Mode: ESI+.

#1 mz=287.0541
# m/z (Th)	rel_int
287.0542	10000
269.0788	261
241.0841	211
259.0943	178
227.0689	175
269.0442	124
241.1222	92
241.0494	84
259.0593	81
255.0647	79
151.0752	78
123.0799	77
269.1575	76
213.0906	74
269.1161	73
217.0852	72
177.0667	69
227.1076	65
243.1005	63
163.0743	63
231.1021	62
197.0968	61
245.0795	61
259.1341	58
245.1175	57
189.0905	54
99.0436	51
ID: Neutral losses: H2O to 269.0442, CO to 259.0593, CH2O2 to 241.0494. Fragments with one fitting formula: 151.0752 C9H11O2+, 99.0436 C5H7O2+. RT = 276 s

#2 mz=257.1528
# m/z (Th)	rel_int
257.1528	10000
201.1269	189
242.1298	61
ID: Ion formula probably C17H21O2+. Another ion of the same compound would help confirm this. Confidence 0.81. RT = 531 s.
Peak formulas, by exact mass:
201.1269 C14H17O+
242.1298 C16H18O2+•
257.1528 C17H21O2+ (precursor)

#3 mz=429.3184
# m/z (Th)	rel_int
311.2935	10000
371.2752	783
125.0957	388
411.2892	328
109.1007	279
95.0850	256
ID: Candidate ion formulas, none certain: C24H45O6+ (score 0.14, explains 77%). RT = 581 s

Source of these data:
Source given for the study: environmental samples
Mass spectrometer: LTQ Orbitrap Elite
Study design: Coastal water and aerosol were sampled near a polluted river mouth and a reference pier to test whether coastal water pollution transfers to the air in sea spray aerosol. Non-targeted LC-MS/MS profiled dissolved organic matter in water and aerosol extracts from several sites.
Setting: coastal air
Latitude and longitude as deposited: 32.54 N, 117.12 W
Site: Border Field
Method: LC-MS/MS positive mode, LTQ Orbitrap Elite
Material: aerosol
Data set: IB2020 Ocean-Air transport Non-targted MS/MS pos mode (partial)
